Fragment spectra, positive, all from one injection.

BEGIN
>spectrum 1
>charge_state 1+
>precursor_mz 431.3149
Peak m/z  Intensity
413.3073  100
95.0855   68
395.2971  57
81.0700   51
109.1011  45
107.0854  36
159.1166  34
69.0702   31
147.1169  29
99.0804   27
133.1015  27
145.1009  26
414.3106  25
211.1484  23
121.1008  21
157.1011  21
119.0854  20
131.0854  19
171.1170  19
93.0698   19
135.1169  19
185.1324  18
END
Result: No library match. No formula scored well. Low-mass fragments fit 171.1170 C13H15+, 159.1166 C12H15+, 157.1011 C12H13+, 147.1169 C11H15+, 145.1009 C11H13+, 135.1169 C10H15+, 133.1015 C10H13+, 131.0854 C10H11+, 121.1008 C9H13+, 119.0854 C9H11+, 109.1011 C8H13+, 107.0854 C8H11+, 99.0804 C6H11O+, 95.0855 C7H11+, 93.0698 C7H9+, 81.0700 C6H9+, 69.0702 C5H9+. Observed at 249 s.

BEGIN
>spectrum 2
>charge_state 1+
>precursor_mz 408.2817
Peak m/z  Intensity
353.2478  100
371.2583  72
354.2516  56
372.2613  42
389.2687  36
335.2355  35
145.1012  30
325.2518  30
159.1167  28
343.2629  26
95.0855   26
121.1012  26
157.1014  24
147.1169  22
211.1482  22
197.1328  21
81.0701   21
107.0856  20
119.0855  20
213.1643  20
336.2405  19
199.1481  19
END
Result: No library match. No formula scored well. Neutral losses: 2 H2O to 372.2613, 3 H2O to 354.2516. Low-mass fragments fit 159.1167 C12H15+, 157.1014 C12H13+, 147.1169 C11H15+, 145.1012 C11H13+, 121.1012 C9H13+, 119.0855 C9H11+, 107.0856 C8H11+, 95.0855 C7H11+, 81.0701 C6H9+. Observed at 245 s.

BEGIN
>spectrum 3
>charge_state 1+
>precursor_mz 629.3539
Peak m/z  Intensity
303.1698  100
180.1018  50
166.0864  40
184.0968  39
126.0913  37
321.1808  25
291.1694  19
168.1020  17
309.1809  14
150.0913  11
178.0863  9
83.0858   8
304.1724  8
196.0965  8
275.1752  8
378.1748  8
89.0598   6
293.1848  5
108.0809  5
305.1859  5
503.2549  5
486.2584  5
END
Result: Ion formula probably C33H49N4O8+. Confidence 0.59. Observed at 248 s.
Fragment ions: 83.0858 C6H11+; 108.0809 C7H10N+; 126.0913 C7H12NO+; 150.0913 C9H12NO+; 166.0864 C9H12NO2+; 168.1020 C9H14NO2+; 178.0863 C10H12NO2+; 180.1018 C10H14NO2+; 184.0968 C9H14NO3+; 196.0965 C10H14NO3+; 275.1752 C16H23N2O2+; 291.1694 C16H23N2O3+; 293.1848 C16H25N2O3+; 303.1698 C17H23N2O3+; 305.1859 C17H25N2O3+; 309.1809 C16H25N2O4+; 321.1808 C17H25N2O4+; 486.2584 C26H36N3O6+; 503.2549 C30H35N2O5+

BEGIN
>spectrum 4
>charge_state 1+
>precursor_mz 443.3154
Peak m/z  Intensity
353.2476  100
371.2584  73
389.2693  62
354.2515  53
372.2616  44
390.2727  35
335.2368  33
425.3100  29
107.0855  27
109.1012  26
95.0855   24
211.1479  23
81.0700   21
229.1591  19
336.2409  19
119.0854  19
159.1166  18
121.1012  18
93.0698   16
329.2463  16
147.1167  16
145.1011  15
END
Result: The ion is C28H43O4+. This scan alone may not settle the call. Confidence 0.97. Observed at 256 s.
Fragment ions: 81.0700 C6H9+; 93.0698 C7H9+; 95.0855 C7H11+; 107.0855 C8H11+; 109.1012 C8H13+; 119.0854 C9H11+; 121.1012 C9H13+; 145.1011 C11H13+; 147.1167 C11H15+; 159.1166 C12H15+; 211.1479 C16H19+; 229.1591 C16H21O+; 329.2463 C22H33O2+; 353.2476 C24H33O2+ loss of C4H10O2; 371.2584 C24H35O3+ loss of C4H8O; 389.2693 C24H37O4+ loss of C4H6

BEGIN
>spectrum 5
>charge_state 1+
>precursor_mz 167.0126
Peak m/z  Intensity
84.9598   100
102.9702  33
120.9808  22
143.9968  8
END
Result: Reads as inorganic or metal-containing ion. Confidence 0.80. Observed at 256 s.

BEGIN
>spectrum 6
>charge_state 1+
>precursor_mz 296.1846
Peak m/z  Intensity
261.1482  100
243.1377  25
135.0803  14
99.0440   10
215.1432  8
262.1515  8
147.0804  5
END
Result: Ion formula probably C16H26NO4+. Confidence 0.52. Observed at 256 s.
Fragment ions: 99.0440 C5H7O2+; 135.0803 C9H11O+; 147.0804 C10H11O+; 215.1432 C15H19O+ loss of CH7NO3; 243.1377 C16H19O2+ loss of 2 H2O + NH3; 261.1482 C16H21O3+ loss of H2O + NH3

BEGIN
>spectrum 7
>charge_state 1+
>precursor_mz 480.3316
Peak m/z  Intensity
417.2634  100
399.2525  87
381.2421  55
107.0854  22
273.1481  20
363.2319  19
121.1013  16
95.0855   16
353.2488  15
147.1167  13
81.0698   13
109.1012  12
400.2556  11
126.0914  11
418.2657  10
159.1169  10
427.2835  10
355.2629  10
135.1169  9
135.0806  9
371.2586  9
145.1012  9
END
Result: C27H46NO6+; most likely C27H42O6 as [M+NH4]+. No structure assigned. Confidence 0.82. Observed at 253 s.
Fragment ions: 81.0698 C6H9+; 95.0855 C7H11+; 107.0854 C8H11+; 109.1012 C8H13+; 121.1013 C9H13+; 135.0806 C9H11O+; 135.1169 C10H15+; 145.1012 C11H13+; 147.1167 C11H15+; 159.1169 C12H15+; 353.2488 C24H33O2+; 355.2629 C24H35O2+; 363.2319 C25H31O2+; 371.2586 C24H35O3+; 381.2421 C25H33O3+ loss of C2H13NO3; 399.2525 C25H35O4+ loss of C2H11NO2; 417.2634 C25H37O5+ loss of C2H9NO; 427.2835 C27H39O4+ loss of 2 H2O + NH3

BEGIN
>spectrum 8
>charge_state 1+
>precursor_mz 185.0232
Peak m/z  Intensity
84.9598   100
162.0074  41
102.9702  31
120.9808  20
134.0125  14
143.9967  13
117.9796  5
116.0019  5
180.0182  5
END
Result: Probably not a sample metabolite as such: calcium adduct ion, CaC5H9N2O3+. Confidence 0.93. Observed at 249 s.

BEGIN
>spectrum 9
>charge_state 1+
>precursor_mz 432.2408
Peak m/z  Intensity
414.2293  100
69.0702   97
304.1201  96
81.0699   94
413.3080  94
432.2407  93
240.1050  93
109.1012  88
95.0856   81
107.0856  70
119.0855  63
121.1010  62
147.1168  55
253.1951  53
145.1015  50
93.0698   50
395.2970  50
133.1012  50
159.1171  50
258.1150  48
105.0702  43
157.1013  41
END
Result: Ion formula probably C21H38NO6S+. Confidence 0.50. Observed at 247 s.
Fragment ions: 69.0702 C5H9+; 81.0699 C6H9+; 93.0698 C7H9+; 95.0856 C7H11+; 105.0702 C8H9+; 107.0856 C8H11+; 109.1012 C8H13+; 119.0855 C9H11+; 121.1010 C9H13+; 133.1012 C10H13+; 145.1015 C11H13+; 147.1168 C11H15+; 157.1013 C12H13+; 159.1171 C12H15+; 240.1050 C12H18NO2S+; 253.1951 C19H25+; 258.1150 C12H20NO3S+; 304.1201 C13H22NO5S+; 414.2293 C21H36NO5S+ loss of H2O; 432.2407 precursor

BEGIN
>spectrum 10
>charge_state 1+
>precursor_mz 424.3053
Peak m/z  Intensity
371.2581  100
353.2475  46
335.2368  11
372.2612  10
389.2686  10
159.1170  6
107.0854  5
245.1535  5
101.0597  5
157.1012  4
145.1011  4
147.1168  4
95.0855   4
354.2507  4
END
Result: [M+NH4]+ of C24H38O5; best candidate, uncertain: 3-Dehydrocholic acid, CC(CCC(=O)O)C1CCC2C3C(O)CC4CC(=O)CCC4(C)C3CC(O)C12C. Likely class: Steroids and steroid derivatives. Confidence 0.52. Observed at 256 s.
Fragment ions: 95.0855 C7H11+; 101.0597 C5H9O2+; 107.0854 C8H11+; 145.1011 C11H13+; 147.1168 C11H15+; 157.1012 C12H13+; 159.1170 C12H15+; 335.2368 C24H31O+ loss of H11NO4; 353.2475 C24H33O2+ loss of H9NO3; 371.2581 C24H35O3+ loss of 2 H2O + NH3; 389.2686 C24H37O4+ loss of H2O + NH3
Candidates for C24H38O5 [M+NH4]+, with the chance of each: 52% 3-Dehydrocholic acid, CC(CCC(=O)O)C1CCC2C3C(O)CC4CC(=O)CCC4(C)C3CC(O)C12C; 6% 6alpha,7alpha-Dihydroxy-3-oxo-5beta-cholan-24-oic Acid, CC(CCC(=O)O)C1CCC2C3C(O)C(O)C4CC(=O)CCC4(C)C3CCC12C; 5% 6beta,12alpha-Dihydroxy-3-oxo-5beta-cholan-24-oic Acid, CC(CCC(=O)O)C1CCC2C3CC(O)C4CC(=O)CCC4(C)C3CC(O)C12C; 5% CC(CCC(=O)O)C1CCC2C3CCC4CC(O)CC(=O)C4(C)C3CC(O)C12C; 32% something else

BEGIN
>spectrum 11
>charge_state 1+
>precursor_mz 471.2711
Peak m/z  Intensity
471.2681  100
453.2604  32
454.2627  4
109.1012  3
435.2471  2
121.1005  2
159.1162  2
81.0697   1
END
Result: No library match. Tentative formulas, best first: C26H40NaO6+ (81% of fragment height); C23H39N2O8+ (86% of fragment height). Neutral losses: H2O to 453.2604. Low-mass fragments fit 109.1012 C8H13+. Observed at 259 s.

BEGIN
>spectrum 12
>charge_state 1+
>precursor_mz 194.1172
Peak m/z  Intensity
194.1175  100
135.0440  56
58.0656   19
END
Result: [M]+ of C11H16NO2; best candidate, uncertain: (4-carboxyphenyl)methyl-trimethylazanium, C[N+](C)(C)Cc1ccc(C(=O)O)cc1. Confidence 0.57. Observed at 260 s.
Fragment ions: 58.0656 C3H8N+; 135.0440 C8H7O2+ loss of C3H9N; 194.1175 precursor
Candidates for C11H16NO2 [M]+, with the chance of each: 57% (4-carboxyphenyl)methyl-trimethylazanium, C[N+](C)(C)Cc1ccc(C(=O)O)cc1; 6% (3-carboxyphenyl)methyl-trimethylazanium, C[N+](C)(C)Cc1cccc(C(=O)O)c1; 37% something else

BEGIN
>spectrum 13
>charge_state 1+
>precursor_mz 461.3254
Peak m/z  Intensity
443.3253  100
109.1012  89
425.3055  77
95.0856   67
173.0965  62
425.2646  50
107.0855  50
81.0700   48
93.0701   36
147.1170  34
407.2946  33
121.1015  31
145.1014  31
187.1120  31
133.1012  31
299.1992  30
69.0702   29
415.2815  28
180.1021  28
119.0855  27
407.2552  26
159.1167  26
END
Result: Ion formula probably C28H45O5+. Confidence 0.54. Observed at 259 s.
Fragment ions: 69.0702 C5H9+; 81.0700 C6H9+; 93.0701 C7H9+; 95.0856 C7H11+; 107.0855 C8H11+; 109.1012 C8H13+; 119.0855 C9H11+; 121.1015 C9H13+; 133.1012 C10H13+; 145.1014 C11H13+; 147.1170 C11H15+; 159.1167 C12H15+; 173.0965 C12H13O+; 187.1120 C13H15O+; 299.1992 C20H27O2+; 407.2946 C28H39O2+ loss of 3 H2O; 425.3055 C28H41O3+ loss of 2 H2O

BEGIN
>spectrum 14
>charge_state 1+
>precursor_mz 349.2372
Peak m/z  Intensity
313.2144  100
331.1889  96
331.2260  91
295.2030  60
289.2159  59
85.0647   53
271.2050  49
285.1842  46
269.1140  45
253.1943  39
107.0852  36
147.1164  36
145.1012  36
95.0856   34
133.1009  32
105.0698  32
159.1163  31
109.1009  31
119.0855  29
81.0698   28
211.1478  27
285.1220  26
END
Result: The ion is C21H33O4+. Confidence 1.00. Observed at 247 s.
Fragment ions: 81.0698 C6H9+; 85.0647 C5H9O+; 95.0856 C7H11+; 105.0698 C8H9+; 107.0852 C8H11+; 109.1009 C8H13+; 119.0855 C9H11+; 133.1009 C10H13+; 145.1012 C11H13+; 147.1164 C11H15+; 159.1163 C12H15+; 253.1943 C19H25+ loss of C2H8O4; 271.2050 C19H27O+ loss of C2H6O3; 285.1842 C19H25O2+ loss of C2H8O2; 289.2159 C19H29O2+ loss of C2H4O2; 331.2260 C21H31O3+ loss of H2O

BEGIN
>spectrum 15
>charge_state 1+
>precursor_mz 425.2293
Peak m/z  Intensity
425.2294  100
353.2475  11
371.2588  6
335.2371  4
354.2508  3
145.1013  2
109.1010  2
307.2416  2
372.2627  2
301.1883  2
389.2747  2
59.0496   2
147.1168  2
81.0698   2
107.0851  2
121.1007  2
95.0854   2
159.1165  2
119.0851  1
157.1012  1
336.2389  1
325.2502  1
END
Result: Tentatively Dehydrocholic acid, CC(CCC(=O)O)C1CCC2C3C(=O)CC4CC(=O)CCC4(C)C3CC(=O)C12C or a related isomer (C24H34O5, [M+Na]+). Confidence 0.59. Observed at 249 s.
Fragment ions: 59.0496 C3H7O+; 81.0698 C6H9+; 95.0854 C7H11+; 107.0851 C8H11+; 109.1010 C8H13+; 119.0851 C9H11+; 121.1007 C9H13+; 145.1013 C11H13+; 147.1168 C11H15+; 157.1012 C12H13+; 159.1165 C12H15+; 307.2416 C23H31+; 325.2502 C21H34NaO+ loss of C3O4; 425.2294 precursor
Candidates for C24H34O5 [M+Na]+, with the chance of each: 11% Dehydrocholic acid, CC(CCC(=O)O)C1CCC2C3C(=O)CC4CC(=O)CCC4(C)C3CC(=O)C12C; 8% Telocinobufagin, CC12CCC(O)CC1(O)CCC1C2CCC2(C)C(c3ccc(=O)oc3)CCC12O; 8% Gamabufotalin, CC12CCC(O)CC1CCC1C2C(O)CC2(C)C(c3ccc(=O)oc3)CCC12O; 6% 12alpha-hydroxybufalin, CC12CCC(O)CC1CCC1C2CC(O)C2(C)C(c3ccc(=O)oc3)CCC12O; 5% Bufogenin B, CC12CCC(O)CC1CCC1C2CCC2(C)C(c3ccc(=O)oc3)C(O)CC12O; 62% something else

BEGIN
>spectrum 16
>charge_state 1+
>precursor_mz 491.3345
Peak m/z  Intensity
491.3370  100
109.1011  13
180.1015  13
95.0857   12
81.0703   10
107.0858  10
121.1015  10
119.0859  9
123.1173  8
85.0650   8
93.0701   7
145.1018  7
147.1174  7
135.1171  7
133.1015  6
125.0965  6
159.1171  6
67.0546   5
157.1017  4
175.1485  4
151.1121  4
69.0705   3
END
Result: Ion formula probably C27H48NaO6+. Confidence 0.50. Observed at 248 s.
Fragment ions: 67.0546 C5H7+; 69.0705 C5H9+; 81.0703 C6H9+; 85.0650 C5H9O+; 93.0701 C7H9+; 95.0857 C7H11+; 107.0858 C8H11+; 109.1011 C8H13+; 119.0859 C9H11+; 121.1015 C9H13+; 123.1173 C9H15+; 125.0965 C8H13O+; 133.1015 C10H13+; 135.1171 C10H15+; 145.1018 C11H13+; 147.1174 C11H15+; 151.1121 C10H15O+; 157.1017 C12H13+; 159.1171 C12H15+; 175.1485 C13H19+; 491.3370 precursor

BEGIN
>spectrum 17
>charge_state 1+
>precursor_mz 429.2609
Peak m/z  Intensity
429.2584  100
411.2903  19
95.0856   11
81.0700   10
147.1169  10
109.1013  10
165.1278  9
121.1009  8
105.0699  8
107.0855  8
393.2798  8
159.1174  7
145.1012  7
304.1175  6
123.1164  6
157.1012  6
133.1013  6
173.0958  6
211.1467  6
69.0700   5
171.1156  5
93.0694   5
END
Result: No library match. No formula scored well. Low-mass fragments fit 165.1278 C11H17O+, 159.1174 C12H15+, 157.1012 C12H13+, 147.1169 C11H15+, 145.1012 C11H13+, 133.1013 C10H13+, 123.1164 C9H15+, 121.1009 C9H13+, 109.1013 C8H13+, 107.0855 C8H11+, 105.0699 C8H9+, 95.0856 C7H11+, 93.0694 C7H9+, 81.0700 C6H9+, 69.0700 C5H9+. Observed at 257 s.

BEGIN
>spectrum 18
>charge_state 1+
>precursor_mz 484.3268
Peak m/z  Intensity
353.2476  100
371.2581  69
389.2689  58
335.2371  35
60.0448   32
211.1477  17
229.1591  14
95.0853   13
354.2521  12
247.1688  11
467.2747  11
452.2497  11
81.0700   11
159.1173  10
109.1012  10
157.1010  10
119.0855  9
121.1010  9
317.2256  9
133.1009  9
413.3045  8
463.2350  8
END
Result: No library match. Tentative formulas, best first: C26H46NO7+ (85% of fragment height). If C26H46NO7+: fragment formulas: 389.2689 C24H37O4+, 371.2581 C24H35O3+, 353.2476 C24H33O2+, 335.2371 C24H31O+, 247.1688 C16H23O2+, 229.1591 C16H21O+, 211.1477 C16H19+, 159.1173 C12H15+, 157.1010 C12H13+, 133.1009 C10H13+, 121.1010 C9H13+, 119.0855 C9H11+, 109.1012 C8H13+, 95.0853 C7H11+, 81.0700 C6H9+, 60.0448 C2H6NO+. Observed at 258 s.

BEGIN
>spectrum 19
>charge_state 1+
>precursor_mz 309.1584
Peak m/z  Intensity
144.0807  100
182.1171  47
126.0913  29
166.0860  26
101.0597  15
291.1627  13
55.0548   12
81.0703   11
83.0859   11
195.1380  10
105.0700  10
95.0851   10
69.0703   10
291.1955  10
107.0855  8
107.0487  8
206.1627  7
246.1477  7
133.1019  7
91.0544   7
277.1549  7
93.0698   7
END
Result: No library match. Tentative formulas, best first: C19H21N2O2+ (88% of fragment height). Low-mass fragments fit 144.0807 C10H10N+, 133.1019 C10H13+, 126.0913 C7H12NO+, 107.0855 C8H11+, 105.0700 C8H9+, 101.0597 C5H9O2+, 95.0851 C7H11+, 93.0698 C7H9+, 91.0544 C7H7+, 83.0859 C6H11+, 81.0703 C6H9+, 69.0703 C5H9+, 55.0548 C4H7+. Observed at 253 s.

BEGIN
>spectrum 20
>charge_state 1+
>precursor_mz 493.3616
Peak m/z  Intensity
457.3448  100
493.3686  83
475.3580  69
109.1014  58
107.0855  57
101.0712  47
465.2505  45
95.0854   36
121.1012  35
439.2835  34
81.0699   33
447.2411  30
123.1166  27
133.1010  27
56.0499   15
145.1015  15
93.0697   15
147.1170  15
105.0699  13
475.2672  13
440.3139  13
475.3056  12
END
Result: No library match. No formula scored well. Low-mass fragments fit 147.1170 C11H15+, 145.1015 C11H13+, 133.1010 C10H13+, 123.1166 C9H15+, 121.1012 C9H13+, 109.1014 C8H13+, 107.0855 C8H11+, 105.0699 C8H9+, 101.0712 C4H9N2O+, 95.0854 C7H11+, 93.0697 C7H9+, 81.0699 C6H9+, 56.0499 C3H6N+. Observed at 245 s.

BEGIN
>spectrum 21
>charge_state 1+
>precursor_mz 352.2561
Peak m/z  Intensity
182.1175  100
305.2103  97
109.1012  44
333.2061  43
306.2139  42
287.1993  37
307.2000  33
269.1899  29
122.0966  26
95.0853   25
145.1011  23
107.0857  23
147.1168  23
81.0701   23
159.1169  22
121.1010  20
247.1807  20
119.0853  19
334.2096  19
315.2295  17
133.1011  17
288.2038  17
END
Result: Ion formula probably C21H35O4+. What was isolated is the M+1 isotope of that ion. Confidence 0.64. Observed at 245 s.

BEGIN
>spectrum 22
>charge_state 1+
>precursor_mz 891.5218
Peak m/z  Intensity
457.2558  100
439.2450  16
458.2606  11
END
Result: Ion formula probably C50H76NaO12+. Confidence 0.74. Observed at 254 s.
Fragment ions: 439.2450 C25H36NaO5+; 457.2558 C25H38NaO6+

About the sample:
Species: Rattus norvegicus
Acquired on: maXis
Run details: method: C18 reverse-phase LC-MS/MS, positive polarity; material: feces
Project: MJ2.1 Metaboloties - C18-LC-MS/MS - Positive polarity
Keywords: MJ2.1 metabolites
MassIVE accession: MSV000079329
